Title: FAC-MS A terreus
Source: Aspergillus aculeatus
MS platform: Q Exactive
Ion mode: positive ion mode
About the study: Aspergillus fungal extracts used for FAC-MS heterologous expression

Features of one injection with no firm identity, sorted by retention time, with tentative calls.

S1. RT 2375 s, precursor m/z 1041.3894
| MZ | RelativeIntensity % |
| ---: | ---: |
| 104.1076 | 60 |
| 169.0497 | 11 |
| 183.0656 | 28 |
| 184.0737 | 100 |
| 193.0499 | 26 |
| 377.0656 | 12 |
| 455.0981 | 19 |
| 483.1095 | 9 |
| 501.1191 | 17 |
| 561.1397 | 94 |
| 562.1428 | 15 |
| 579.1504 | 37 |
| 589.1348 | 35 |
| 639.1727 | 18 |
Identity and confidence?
Fragments with one fitting formula: 104.1076 C5H14NO+. Possible markers: 104.1076 (choline).

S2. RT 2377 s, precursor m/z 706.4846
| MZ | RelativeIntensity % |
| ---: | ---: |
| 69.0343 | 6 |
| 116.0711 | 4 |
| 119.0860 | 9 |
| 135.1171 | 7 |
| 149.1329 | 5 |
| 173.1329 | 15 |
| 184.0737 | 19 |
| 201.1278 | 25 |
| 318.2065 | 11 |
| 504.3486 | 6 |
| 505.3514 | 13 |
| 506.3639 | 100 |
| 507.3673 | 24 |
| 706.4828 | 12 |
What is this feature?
Fragments with one fitting formula: 119.0860 C9H11+, 69.0343 C4H5O+.

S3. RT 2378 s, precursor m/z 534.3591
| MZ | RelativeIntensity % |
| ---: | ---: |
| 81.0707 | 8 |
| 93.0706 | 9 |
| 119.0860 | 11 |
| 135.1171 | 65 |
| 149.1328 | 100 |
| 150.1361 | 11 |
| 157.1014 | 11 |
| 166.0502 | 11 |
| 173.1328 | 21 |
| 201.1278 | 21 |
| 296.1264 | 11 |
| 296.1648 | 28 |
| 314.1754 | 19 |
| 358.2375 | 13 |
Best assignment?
Fragments with one fitting formula: 157.1014 C12H13+, 149.1328 C11H17+, 119.0860 C9H11+, 93.0706 C7H9+, 81.0707 C6H9+.

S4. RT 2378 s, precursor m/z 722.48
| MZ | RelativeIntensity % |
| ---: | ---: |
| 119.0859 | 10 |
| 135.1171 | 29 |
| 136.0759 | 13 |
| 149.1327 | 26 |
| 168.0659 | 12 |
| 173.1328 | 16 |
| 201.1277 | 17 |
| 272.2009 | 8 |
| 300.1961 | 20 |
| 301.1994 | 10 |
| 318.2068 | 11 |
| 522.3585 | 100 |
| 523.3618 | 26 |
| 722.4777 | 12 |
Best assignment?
Fragments with one fitting formula: 149.1327 C11H17+, 119.0859 C9H11+.

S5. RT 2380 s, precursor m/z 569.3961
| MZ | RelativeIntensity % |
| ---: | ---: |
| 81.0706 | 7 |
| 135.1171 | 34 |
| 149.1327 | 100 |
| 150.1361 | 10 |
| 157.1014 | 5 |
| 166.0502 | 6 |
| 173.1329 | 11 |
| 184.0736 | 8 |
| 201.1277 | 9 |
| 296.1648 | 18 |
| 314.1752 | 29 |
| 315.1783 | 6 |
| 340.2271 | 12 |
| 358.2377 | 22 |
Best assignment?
Fragments with one fitting formula: 149.1327 C11H17+, 81.0706 C6H9+.

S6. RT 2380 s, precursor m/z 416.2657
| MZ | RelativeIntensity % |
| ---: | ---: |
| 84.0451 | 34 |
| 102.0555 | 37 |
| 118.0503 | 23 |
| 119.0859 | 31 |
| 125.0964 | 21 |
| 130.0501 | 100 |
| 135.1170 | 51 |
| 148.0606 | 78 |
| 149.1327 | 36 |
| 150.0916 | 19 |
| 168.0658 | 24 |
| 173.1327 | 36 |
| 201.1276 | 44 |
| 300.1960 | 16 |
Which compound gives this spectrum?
Fragments with one fitting formula: 149.1327 C11H17+, 130.0501 C5H8NO3+, 119.0859 C9H11+, 118.0503 C4H8NO3+, 102.0555 C4H8NO2+, 84.0451 C4H6NO+. Possible markers: 84.0451 (glutamate or glutamine fragment).

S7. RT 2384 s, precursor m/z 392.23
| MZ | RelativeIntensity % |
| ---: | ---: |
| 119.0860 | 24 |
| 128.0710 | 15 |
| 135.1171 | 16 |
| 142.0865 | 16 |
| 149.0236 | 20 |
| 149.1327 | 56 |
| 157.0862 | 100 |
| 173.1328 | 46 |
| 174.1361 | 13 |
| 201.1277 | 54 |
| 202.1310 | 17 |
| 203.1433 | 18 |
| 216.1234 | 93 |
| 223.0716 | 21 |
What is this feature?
Fragments with one fitting formula: 149.1327 C11H17+, 119.0860 C9H11+.

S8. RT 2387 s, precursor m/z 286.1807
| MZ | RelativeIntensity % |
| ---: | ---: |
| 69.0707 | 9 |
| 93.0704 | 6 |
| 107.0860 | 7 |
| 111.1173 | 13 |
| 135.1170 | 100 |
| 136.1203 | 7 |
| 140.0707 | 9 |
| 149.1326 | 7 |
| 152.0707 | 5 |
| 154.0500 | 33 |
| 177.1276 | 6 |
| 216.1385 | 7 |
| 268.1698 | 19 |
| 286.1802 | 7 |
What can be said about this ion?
Fragments with one fitting formula: 149.1326 C11H17+, 111.1173 C8H15+, 107.0860 C8H11+, 93.0704 C7H9+, 69.0707 C5H9+.

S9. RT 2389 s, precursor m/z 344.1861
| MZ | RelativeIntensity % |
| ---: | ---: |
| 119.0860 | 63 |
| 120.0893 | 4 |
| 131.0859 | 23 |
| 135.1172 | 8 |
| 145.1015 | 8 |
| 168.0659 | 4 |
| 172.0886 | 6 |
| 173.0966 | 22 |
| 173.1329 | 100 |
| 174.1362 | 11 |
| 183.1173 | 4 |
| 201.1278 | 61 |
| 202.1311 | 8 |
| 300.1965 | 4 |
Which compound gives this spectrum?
Fragments with one fitting formula: 145.1015 C11H13+, 131.0859 C10H11+, 119.0860 C9H11+.

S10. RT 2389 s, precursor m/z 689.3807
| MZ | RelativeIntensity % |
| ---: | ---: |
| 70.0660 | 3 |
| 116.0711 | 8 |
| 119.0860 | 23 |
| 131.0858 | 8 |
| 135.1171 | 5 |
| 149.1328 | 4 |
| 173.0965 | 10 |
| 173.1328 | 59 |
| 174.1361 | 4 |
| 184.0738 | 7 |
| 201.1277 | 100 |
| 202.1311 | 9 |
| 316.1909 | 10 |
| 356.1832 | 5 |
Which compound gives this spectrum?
Fragments with one fitting formula: 131.0858 C10H11+, 119.0860 C9H11+, 116.0711 C5H10NO2+.

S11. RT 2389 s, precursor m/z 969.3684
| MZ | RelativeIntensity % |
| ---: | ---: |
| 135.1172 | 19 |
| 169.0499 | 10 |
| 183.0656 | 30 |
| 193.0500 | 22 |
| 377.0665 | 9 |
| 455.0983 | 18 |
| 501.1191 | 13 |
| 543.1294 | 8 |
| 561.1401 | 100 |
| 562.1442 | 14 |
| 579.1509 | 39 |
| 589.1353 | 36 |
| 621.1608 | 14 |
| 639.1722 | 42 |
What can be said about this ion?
Not annotated.

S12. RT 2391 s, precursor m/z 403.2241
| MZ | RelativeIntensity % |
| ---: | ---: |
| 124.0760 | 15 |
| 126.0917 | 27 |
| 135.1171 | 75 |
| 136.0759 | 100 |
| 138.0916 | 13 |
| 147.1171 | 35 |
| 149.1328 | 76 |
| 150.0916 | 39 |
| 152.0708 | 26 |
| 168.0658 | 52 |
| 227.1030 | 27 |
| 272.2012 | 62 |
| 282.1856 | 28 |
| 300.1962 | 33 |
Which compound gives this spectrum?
Fragments with one fitting formula: 149.1328 C11H17+, 147.1171 C11H15+, 124.0760 C7H10NO+.

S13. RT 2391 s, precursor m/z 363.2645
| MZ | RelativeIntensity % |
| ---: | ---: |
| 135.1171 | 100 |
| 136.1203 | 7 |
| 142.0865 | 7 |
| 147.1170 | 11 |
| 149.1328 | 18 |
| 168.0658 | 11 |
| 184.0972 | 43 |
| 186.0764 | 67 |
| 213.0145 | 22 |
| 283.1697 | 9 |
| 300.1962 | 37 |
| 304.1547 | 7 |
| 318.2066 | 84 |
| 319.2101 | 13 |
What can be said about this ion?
Fragments with one fitting formula: 149.1328 C11H17+, 147.1170 C11H15+.

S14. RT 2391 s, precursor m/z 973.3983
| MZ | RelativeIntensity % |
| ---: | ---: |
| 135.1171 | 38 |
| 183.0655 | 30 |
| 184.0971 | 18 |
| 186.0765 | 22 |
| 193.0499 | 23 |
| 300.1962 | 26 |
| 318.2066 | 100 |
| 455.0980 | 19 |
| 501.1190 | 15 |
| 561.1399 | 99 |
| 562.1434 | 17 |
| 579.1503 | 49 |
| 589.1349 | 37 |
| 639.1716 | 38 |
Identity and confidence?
No confident match or formula.

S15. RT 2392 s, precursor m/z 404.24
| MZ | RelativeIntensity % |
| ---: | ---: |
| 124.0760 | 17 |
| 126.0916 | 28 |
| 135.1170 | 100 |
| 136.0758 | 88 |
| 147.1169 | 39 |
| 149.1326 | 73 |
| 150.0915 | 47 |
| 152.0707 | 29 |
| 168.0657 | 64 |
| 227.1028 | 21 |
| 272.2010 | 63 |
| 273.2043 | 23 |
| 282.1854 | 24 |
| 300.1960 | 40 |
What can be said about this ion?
Fragments with one fitting formula: 149.1326 C11H17+, 147.1169 C11H15+.

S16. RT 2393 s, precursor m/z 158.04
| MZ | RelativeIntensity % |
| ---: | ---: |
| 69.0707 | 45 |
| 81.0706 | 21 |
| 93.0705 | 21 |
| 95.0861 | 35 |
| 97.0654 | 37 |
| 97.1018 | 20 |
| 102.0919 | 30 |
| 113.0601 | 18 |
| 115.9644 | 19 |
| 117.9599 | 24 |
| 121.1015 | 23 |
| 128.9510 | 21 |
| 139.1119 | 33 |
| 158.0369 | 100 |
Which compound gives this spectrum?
Fragments with one fitting formula: 113.0601 C6H9O2+, 97.0654 C6H9O+, 93.0705 C7H9+, 81.0706 C6H9+.

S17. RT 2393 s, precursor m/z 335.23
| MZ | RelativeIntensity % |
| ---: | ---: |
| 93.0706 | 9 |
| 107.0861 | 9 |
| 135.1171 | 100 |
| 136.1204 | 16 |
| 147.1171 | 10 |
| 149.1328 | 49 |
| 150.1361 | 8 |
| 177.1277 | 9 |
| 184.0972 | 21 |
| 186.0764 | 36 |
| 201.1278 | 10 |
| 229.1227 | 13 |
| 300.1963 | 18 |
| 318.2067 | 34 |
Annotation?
Fragments with one fitting formula: 149.1328 C11H17+, 107.0861 C8H11+, 93.0706 C7H9+.

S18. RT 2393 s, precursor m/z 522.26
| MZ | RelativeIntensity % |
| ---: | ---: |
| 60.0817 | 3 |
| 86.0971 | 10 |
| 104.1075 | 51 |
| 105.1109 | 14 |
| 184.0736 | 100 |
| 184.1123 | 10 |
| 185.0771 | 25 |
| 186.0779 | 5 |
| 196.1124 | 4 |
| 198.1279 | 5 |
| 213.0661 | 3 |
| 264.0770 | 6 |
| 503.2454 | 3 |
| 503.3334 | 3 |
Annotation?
Fragments with one fitting formula: 104.1075 C5H14NO+, 86.0971 C5H12N+. Possible markers: 104.1075 (choline).

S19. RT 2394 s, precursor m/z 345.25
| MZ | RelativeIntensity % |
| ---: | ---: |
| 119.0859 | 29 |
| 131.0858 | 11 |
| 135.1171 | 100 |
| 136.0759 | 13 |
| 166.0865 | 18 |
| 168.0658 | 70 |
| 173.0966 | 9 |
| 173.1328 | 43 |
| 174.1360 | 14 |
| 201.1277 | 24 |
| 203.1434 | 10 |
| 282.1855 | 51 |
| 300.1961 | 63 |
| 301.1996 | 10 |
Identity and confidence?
Fragments with one fitting formula: 131.0858 C10H11+, 119.0859 C9H11+.

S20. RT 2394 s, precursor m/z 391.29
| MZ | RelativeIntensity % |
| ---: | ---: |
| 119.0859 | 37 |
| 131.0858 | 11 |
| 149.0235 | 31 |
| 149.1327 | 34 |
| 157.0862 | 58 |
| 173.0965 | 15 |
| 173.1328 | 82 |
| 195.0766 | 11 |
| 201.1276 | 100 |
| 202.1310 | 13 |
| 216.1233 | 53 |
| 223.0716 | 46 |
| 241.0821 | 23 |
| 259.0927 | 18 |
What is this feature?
Fragments with one fitting formula: 149.1327 C11H17+, 131.0858 C10H11+, 119.0859 C9H11+.

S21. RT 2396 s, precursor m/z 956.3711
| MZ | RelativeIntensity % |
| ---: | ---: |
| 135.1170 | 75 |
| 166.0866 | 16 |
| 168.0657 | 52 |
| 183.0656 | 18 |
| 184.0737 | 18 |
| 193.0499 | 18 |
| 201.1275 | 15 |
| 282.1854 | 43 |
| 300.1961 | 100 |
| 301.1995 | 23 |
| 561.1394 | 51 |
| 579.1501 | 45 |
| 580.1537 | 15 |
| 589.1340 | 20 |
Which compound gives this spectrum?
Unassigned.

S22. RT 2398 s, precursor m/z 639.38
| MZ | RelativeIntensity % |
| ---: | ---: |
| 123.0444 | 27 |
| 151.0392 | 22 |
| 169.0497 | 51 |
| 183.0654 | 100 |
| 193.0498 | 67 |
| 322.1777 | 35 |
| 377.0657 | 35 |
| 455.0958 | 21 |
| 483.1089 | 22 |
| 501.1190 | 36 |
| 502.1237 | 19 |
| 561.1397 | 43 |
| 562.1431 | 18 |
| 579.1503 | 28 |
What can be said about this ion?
Fragments with one fitting formula: 123.0444 C7H7O2+.

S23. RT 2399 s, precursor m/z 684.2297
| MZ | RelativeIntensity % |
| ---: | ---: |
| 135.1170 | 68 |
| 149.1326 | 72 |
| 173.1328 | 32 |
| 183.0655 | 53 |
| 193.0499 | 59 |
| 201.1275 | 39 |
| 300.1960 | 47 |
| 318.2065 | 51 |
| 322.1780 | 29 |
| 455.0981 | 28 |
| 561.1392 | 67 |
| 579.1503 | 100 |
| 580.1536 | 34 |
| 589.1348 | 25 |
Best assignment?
Fragments with one fitting formula: 149.1326 C11H17+.

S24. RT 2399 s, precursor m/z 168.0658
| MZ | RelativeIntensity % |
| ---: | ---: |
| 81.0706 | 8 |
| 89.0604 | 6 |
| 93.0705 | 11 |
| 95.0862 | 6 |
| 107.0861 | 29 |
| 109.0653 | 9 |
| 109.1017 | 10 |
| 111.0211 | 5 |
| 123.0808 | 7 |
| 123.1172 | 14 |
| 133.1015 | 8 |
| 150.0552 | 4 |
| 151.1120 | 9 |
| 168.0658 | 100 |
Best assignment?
Fragments with one fitting formula: 109.0653 C7H9O+, 93.0705 C7H9+, 89.0604 C4H9O2+, 81.0706 C6H9+. Possible markers: 89.0604 (polyethylene glycol unit).

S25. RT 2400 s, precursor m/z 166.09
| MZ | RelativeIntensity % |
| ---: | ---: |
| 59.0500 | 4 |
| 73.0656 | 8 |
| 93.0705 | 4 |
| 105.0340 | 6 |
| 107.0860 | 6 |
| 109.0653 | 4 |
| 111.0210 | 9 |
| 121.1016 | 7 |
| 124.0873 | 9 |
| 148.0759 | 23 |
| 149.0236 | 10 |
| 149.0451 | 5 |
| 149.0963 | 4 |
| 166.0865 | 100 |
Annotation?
Fragments with one fitting formula: 73.0656 C4H9O+, 59.0500 C3H7O+.

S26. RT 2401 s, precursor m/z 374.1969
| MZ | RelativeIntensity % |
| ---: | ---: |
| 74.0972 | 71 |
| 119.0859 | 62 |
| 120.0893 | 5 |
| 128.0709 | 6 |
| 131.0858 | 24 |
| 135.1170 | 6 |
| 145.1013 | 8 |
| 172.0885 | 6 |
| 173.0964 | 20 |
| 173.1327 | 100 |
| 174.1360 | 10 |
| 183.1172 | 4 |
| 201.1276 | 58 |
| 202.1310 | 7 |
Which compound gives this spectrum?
Fragments with one fitting formula: 145.1013 C11H13+, 131.0858 C10H11+, 119.0859 C9H11+, 74.0972 C4H12N+.

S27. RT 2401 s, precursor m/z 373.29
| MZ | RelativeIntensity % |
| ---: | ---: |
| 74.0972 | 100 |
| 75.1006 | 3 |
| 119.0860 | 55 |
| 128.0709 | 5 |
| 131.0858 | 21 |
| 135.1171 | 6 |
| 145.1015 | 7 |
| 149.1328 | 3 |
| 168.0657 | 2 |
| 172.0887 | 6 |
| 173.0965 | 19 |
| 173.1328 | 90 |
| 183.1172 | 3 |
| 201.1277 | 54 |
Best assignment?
Fragments with one fitting formula: 145.1015 C11H13+, 131.0858 C10H11+, 119.0860 C9H11+, 74.0972 C4H12N+.

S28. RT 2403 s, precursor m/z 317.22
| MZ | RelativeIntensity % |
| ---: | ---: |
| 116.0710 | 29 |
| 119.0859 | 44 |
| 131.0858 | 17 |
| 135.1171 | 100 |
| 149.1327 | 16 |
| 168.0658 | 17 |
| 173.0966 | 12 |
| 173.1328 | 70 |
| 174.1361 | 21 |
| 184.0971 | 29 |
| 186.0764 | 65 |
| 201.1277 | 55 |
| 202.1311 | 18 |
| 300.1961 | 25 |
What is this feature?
Fragments with one fitting formula: 149.1327 C11H17+, 119.0859 C9H11+, 116.0710 C5H10NO2+.

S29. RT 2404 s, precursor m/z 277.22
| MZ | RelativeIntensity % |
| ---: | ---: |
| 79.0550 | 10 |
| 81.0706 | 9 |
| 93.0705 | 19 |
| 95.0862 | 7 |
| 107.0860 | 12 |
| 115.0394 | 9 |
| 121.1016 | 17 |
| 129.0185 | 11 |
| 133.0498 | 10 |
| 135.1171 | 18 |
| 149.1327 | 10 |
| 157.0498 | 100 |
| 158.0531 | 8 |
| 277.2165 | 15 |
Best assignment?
No confident match or formula.
